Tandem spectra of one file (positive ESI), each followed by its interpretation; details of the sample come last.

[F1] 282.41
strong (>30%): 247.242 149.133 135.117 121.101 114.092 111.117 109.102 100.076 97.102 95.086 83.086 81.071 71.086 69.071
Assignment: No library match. Formula: undetermined. Low-mass fragments fit 81.071 C6H9+, 71.086 C5H11+, 69.071 C5H9+. Elutes at 37.5 min.

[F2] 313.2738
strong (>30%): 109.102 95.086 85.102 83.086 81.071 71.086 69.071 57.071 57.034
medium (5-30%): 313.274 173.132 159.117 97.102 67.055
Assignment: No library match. Formula: undetermined. Low-mass fragments fit 109.102 C8H13+, 97.102 C7H13+, 95.086 C7H11+, 85.102 C6H13+, 83.086 C6H11+, 81.071 C6H9+, 71.086 C5H11+, 69.071 C5H9+, 67.055 C5H7+. Elutes at 37.5 min.

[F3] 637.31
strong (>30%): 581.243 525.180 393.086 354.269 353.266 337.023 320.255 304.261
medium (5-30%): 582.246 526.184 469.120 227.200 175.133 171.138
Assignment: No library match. Formula: undetermined. Elutes at 37.5 min.

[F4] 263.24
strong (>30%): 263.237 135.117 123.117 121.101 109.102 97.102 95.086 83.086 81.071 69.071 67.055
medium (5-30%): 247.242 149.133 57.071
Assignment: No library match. Formula: undetermined. Elutes at 37.5 min.

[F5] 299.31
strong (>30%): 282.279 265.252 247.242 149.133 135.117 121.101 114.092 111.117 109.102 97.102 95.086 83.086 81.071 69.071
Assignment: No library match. Formula: undetermined. Low-mass fragments fit 97.102 C7H13+, 95.086 C7H11+, 83.086 C6H11+, 81.071 C6H9+, 69.071 C5H9+. Elutes at 37.6 min.

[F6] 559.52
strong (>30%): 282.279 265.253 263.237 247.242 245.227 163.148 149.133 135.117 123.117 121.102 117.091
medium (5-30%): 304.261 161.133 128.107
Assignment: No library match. Formula: undetermined. Low-mass fragments fit 163.148 C12H19+, 149.133 C11H17+, 135.117 C10H15+, 128.107 C7H14NO+, 123.117 C9H15+, 121.102 C9H13+, 117.091 C6H13O2+. Elutes at 37.6 min.

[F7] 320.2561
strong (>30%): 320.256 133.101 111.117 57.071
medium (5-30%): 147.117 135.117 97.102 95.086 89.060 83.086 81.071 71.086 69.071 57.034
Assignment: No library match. Formula: undetermined. Low-mass fragments fit 111.117 C8H15+, 97.102 C7H13+, 95.086 C7H11+, 89.060 C4H9O2+, 83.086 C6H11+, 81.071 C6H9+, 71.086 C5H11+, 69.071 C5H9+. Possible markers: 89.060 (polyethylene glycol unit). Elutes at 37.6 min.

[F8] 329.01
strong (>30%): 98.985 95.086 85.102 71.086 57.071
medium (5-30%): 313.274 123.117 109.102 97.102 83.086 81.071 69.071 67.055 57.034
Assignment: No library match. Formula: undetermined. Low-mass fragments fit 123.117 C9H15+, 109.102 C8H13+, 97.102 C7H13+, 95.086 C7H11+, 85.102 C6H13+, 83.086 C6H11+, 81.071 C6H9+, 71.086 C5H11+, 69.071 C5H9+, 67.055 C5H7+. Elutes at 37.6 min.

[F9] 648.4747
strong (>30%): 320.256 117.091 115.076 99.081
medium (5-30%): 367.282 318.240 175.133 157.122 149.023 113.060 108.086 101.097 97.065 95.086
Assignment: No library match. Formula: undetermined. Low-mass fragments fit 117.091 C6H13O2+, 115.076 C6H11O2+, 113.060 C6H9O2+, 101.097 C6H13O+, 99.081 C6H11O+, 97.065 C6H9O+, 95.086 C7H11+. Elutes at 37.6 min.

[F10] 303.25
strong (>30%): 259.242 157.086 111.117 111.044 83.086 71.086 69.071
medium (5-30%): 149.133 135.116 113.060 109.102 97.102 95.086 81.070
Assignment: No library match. Formula: undetermined. Low-mass fragments fit 97.102 C7H13+, 95.086 C7H11+, 83.086 C6H11+, 81.070 C6H9+, 71.086 C5H11+, 69.071 C5H9+. Elutes at 37.6 min.

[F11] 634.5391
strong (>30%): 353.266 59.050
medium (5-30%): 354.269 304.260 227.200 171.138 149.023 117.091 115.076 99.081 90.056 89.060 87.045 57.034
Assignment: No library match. Formula: undetermined. Low-mass fragments fit 117.091 C6H13O2+, 115.076 C6H11O2+, 99.081 C6H11O+, 90.056 C3H8NO2+, 89.060 C4H9O2+, 87.045 C4H7O2+, 59.050 C3H7O+. Elutes at 37.6 min.

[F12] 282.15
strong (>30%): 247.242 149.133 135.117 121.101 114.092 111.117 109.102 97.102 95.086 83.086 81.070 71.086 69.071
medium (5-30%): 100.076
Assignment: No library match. Formula: undetermined. Low-mass fragments fit 149.133 C11H17+, 135.117 C10H15+, 121.101 C9H13+, 114.092 C6H12NO+, 111.117 C8H15+, 109.102 C8H13+, 100.076 C5H10NO+, 97.102 C7H13+, 95.086 C7H11+, 83.086 C6H11+, 81.070 C6H9+, 71.086 C5H11+, 69.071 C5H9+. Elutes at 37.6 min.

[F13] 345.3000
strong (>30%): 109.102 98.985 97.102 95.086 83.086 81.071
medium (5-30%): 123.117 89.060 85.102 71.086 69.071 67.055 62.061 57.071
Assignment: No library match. Formula: undetermined. Low-mass fragments fit 123.117 C9H15+, 109.102 C8H13+, 97.102 C7H13+, 95.086 C7H11+, 89.060 C4H9O2+, 85.102 C6H13+, 83.086 C6H11+, 81.071 C6H9+, 71.086 C5H11+, 69.071 C5H9+, 67.055 C5H7+, 62.061 C2H8NO+. Possible markers: 89.060 (polyethylene glycol unit). Elutes at 37.7 min.

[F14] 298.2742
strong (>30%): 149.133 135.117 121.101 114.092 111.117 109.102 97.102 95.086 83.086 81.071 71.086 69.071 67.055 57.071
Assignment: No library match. Formula: undetermined. Low-mass fragments fit 114.092 C6H12NO+, 111.117 C8H15+, 109.102 C8H13+, 97.102 C7H13+, 95.086 C7H11+, 83.086 C6H11+, 81.071 C6H9+, 71.086 C5H11+, 69.071 C5H9+, 67.055 C5H7+. Elutes at 37.7 min.

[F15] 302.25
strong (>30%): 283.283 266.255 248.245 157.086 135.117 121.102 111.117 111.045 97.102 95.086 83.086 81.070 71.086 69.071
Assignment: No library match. Formula: undetermined. Low-mass fragments fit 135.117 C10H15+, 121.102 C9H13+, 111.117 C8H15+, 97.102 C7H13+, 95.086 C7H11+, 83.086 C6H11+, 81.070 C6H9+, 71.086 C5H11+, 69.071 C5H9+. Elutes at 37.7 min.

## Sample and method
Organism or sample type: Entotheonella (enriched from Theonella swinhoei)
Acquired on: Q Exactive
Study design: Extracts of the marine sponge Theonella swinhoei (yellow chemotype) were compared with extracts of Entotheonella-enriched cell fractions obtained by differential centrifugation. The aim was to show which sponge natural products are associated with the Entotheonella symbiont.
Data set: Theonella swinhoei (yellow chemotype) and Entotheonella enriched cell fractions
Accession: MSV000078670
